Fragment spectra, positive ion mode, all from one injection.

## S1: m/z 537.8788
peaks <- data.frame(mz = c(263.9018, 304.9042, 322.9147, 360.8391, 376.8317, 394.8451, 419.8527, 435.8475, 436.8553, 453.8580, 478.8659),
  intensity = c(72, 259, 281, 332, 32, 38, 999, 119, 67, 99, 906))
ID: Reads as inorganic or metal-containing ion. Confidence 0.80. Eluted at 15.5 min.

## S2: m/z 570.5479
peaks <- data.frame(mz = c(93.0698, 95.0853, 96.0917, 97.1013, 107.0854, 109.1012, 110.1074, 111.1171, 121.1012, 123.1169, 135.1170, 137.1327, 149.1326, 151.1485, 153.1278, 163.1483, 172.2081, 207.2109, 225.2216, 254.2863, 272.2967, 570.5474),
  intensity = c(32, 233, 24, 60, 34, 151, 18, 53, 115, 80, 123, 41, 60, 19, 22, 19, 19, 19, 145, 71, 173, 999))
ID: Fragments with one fitting formula: 163.1483 C12H19+, 153.1278 C10H17O+, 151.1485 C11H19+, 149.1326 C11H17+, 137.1327 C10H17+, 135.1170 C10H15+, 123.1169 C9H15+, 121.1012 C9H13+, 111.1171 C8H15+, 109.1012 C8H13+, 107.0854 C8H11+, 97.1013 C7H13+, 95.0853 C7H11+, 93.0698 C7H9+. Eluted at 15.5 min.

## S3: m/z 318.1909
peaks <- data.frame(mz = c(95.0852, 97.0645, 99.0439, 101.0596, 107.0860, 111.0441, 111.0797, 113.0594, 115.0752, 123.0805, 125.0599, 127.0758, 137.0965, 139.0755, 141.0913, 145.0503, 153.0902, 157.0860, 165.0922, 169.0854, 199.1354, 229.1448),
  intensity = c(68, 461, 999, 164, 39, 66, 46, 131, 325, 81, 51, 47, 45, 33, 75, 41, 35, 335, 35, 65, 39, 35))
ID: C15H28NO6+; most likely C15H24O6 as [M+NH4]+. No structure assigned. Confidence 0.87. Eluted at 15.6 min.
Ranked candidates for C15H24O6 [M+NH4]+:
CC=COC1C(C2COC(C)(C)O2)OC2OC(C)(C)OC21 (0.11)
something else (0.89)
Peak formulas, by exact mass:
m/z 169.0854 C9H13O3+
m/z 157.0860 C8H13O3+
m/z 145.0503 C6H9O4+
m/z 141.0913 C8H13O2+
m/z 137.0965 C9H13O+
m/z 127.0758 C7H11O2+
m/z 125.0599 C7H9O2+
m/z 123.0805 C8H11O+
m/z 115.0752 C6H11O2+
m/z 113.0594 C6H9O2+
m/z 111.0797 C7H11O+
m/z 111.0441 C6H7O2+
m/z 101.0596 C5H9O2+
m/z 99.0439 C5H7O2+
m/z 97.0645 C6H9O+
m/z 95.0852 C7H11+

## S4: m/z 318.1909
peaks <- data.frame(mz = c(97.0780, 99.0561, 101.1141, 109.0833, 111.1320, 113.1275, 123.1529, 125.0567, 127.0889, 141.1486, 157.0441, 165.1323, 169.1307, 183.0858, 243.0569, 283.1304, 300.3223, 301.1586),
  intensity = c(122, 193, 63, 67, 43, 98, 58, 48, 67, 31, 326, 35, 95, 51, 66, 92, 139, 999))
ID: The ion is C15H28NO6+. This scan alone may not settle the call. Some main peaks are unassigned, so the spectrum may be mixed. Eluted at 15.6 min.

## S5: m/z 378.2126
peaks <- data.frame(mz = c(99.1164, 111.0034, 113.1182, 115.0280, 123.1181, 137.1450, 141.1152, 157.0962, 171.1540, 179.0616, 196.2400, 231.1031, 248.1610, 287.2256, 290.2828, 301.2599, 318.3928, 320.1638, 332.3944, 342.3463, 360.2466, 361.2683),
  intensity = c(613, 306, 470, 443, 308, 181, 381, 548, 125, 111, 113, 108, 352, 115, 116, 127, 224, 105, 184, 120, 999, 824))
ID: Fragments with one fitting formula: 99.1164 C7H15+. Eluted at 15.7 min.

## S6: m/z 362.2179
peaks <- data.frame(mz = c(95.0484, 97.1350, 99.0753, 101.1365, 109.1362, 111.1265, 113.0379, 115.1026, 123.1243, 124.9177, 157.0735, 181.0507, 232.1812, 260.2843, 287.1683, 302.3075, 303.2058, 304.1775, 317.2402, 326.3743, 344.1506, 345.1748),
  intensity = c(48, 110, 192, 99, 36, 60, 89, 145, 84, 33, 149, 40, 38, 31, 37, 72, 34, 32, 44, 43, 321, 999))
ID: Ion formula probably C17H32NO7+. This scan alone may not settle the call. Eluted at 15.7 min.

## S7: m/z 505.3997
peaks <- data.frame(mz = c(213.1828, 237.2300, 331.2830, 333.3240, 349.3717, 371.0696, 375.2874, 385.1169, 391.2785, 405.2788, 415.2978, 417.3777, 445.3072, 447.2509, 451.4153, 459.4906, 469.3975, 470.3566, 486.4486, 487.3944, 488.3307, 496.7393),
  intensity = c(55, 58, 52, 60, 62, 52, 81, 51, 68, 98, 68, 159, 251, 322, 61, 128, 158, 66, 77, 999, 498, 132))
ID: Ion formula probably C30H53N2O4+. Eluted at 15.8 min.

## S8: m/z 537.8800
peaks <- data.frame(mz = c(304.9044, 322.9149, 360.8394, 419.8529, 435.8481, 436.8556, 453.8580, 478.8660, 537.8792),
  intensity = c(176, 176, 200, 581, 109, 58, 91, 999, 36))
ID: Reads as inorganic or metal-containing ion. Confidence 0.80. Eluted at 15.8 min.

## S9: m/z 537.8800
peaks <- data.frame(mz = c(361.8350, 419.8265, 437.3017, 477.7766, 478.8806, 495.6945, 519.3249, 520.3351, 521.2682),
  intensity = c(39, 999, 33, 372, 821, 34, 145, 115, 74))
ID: Reads as inorganic or metal-containing ion. Confidence 0.80. Eluted at 15.8 min.

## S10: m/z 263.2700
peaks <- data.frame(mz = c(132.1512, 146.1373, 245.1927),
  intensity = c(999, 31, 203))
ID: Ion formula probably C14H35N2O2+. This scan alone may not settle the call. Some main peaks are unassigned, so the spectrum may be mixed. Eluted at 15.9 min.

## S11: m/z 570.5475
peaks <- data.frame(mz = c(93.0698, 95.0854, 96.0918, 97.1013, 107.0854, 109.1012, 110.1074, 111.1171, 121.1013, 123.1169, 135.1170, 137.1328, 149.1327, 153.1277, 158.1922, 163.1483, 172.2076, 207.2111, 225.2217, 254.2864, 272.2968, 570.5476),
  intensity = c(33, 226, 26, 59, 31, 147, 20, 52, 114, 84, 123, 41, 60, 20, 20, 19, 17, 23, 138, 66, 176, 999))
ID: Fragments with one fitting formula: 163.1483 C12H19+, 153.1277 C10H17O+, 149.1327 C11H17+, 137.1328 C10H17+, 135.1170 C10H15+, 123.1169 C9H15+, 121.1013 C9H13+, 111.1171 C8H15+, 109.1012 C8H13+, 107.0854 C8H11+, 97.1013 C7H13+, 95.0854 C7H11+, 93.0698 C7H9+. Eluted at 15.9 min.

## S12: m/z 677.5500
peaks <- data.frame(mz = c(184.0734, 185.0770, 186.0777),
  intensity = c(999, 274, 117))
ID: Reads as inorganic or metal-containing ion. This scan alone may not settle the call. Confidence 0.78. Eluted at 16.0 min.

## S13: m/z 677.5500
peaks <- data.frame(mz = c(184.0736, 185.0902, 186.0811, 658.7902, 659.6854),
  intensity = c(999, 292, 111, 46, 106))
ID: Reads as inorganic or metal-containing ion. This scan alone may not settle the call. Confidence 0.78. Eluted at 16.0 min.

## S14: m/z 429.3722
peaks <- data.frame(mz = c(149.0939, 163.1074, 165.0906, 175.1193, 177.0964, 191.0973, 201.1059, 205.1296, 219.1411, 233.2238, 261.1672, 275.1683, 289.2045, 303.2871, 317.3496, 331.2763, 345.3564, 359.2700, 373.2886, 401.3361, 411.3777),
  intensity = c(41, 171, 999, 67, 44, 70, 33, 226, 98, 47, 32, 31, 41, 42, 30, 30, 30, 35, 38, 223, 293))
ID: Ion formula probably C29H49O2+. Confidence 0.80. Eluted at 16.1 min.
Peak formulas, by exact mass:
m/z 165.0906 C10H13O2+

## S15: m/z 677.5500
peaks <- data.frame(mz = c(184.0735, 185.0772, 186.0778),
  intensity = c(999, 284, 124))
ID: Ion formula probably C37H76N2O6P+. What was isolated is the M+2 isotope of that ion. Confidence 0.58. Eluted at 16.2 min.

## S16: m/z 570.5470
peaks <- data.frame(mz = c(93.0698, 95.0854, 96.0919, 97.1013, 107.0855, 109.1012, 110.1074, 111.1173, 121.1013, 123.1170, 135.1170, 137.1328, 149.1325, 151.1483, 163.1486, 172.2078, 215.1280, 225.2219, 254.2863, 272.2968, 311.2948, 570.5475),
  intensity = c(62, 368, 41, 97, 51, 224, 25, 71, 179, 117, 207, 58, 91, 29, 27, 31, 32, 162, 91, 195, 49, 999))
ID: Fragments with one fitting formula: 163.1486 C12H19+, 151.1483 C11H19+, 149.1325 C11H17+, 137.1328 C10H17+, 135.1170 C10H15+, 123.1170 C9H15+, 121.1013 C9H13+, 111.1173 C8H15+, 109.1012 C8H13+, 107.0855 C8H11+, 97.1013 C7H13+, 95.0854 C7H11+, 93.0698 C7H9+. Tentative formulas, best first: C35H72NO4+ 0.44. Eluted at 16.2 min.

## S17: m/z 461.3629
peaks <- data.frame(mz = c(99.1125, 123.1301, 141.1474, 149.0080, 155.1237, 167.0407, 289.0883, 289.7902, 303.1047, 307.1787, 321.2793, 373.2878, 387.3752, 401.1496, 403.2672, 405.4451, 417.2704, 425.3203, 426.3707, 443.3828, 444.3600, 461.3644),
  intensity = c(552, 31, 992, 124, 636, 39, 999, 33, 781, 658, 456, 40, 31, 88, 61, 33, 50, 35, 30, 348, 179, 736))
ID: Ion formula probably C29H49O4+. This scan alone may not settle the call. Some main peaks are unassigned, so the spectrum may be mixed. Eluted at 16.3 min.

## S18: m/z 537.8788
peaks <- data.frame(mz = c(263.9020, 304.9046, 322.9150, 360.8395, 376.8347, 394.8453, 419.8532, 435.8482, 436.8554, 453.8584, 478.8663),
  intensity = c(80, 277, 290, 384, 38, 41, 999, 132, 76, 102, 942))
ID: Reads as inorganic or metal-containing ion. Confidence 0.80. Eluted at 16.3 min.

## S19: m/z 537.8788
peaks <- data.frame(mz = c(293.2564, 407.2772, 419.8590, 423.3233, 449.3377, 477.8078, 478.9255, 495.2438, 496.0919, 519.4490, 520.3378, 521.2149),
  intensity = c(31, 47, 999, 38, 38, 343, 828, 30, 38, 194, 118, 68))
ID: Reads as inorganic or metal-containing ion. Confidence 0.80. Eluted at 16.4 min.

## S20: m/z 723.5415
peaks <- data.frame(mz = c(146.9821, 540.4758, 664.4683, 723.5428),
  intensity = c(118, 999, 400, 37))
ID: Tentatively the lipid SM 34:2;O2 (C39H77N2O6P, [M+Na]+). Confidence 0.54. Eluted at 16.4 min.
Peak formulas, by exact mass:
m/z 723.5428 precursor
m/z 664.4683 C36H68NNaO6P+
m/z 146.9821 C2H5NaO4P+

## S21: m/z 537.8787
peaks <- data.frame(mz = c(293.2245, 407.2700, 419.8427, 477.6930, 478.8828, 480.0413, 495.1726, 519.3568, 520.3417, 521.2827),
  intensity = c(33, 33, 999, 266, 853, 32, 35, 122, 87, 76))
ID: Reads as inorganic or metal-containing ion. This scan alone may not settle the call. Confidence 0.78. Eluted at 16.5 min.

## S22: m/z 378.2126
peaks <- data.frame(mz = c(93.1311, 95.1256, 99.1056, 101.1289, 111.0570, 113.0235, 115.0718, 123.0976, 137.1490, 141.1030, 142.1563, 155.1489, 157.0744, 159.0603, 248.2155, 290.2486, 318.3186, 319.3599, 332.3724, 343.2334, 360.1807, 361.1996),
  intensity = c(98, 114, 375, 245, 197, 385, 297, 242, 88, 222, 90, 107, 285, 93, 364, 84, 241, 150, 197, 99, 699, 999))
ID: Fragments with one fitting formula: 141.1030 C7H13N2O+, 113.0235 C5H5O3+. Eluted at 16.6 min.

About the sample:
Sample origin: Homo sapiens
MS platform: LTQ Velos ETD
Preparation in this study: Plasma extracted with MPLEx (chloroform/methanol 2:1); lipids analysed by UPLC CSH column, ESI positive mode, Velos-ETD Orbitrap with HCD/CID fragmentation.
Method: LC-MS/MS lipidomics, positive mode
Material: blood plasma
Clinical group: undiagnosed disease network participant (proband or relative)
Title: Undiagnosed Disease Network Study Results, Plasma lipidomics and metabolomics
